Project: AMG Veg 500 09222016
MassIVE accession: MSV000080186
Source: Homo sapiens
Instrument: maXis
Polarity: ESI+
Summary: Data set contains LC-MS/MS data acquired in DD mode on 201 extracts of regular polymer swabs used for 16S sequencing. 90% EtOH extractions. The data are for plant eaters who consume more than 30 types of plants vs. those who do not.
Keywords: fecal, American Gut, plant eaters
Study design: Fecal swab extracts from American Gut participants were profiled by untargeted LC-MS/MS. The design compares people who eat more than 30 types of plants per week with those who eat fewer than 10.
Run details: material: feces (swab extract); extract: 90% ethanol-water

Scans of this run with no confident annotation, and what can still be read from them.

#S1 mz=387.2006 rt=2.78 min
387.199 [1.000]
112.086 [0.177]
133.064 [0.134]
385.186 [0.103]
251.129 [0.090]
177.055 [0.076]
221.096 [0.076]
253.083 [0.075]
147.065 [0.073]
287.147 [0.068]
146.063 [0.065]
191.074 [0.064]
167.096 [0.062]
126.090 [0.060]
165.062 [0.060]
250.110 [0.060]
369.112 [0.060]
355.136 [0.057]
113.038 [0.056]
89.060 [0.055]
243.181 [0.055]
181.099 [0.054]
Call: Ion formula probably C17H32NaO8+. This ion alone may not settle the call.

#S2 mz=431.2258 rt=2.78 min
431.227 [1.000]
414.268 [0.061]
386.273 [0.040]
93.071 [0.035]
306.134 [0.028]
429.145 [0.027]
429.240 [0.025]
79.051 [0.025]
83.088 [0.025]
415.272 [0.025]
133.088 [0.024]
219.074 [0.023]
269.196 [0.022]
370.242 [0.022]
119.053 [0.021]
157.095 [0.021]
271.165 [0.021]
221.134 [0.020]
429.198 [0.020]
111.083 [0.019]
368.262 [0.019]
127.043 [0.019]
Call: Ion formula probably C19H36NaO9+. This ion alone may not settle the call.

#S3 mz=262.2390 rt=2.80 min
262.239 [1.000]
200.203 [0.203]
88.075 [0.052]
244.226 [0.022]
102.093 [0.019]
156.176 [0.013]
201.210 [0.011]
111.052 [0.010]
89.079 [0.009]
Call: Composition C14H32NO3+; not identified further. A better scan would help confirm this.
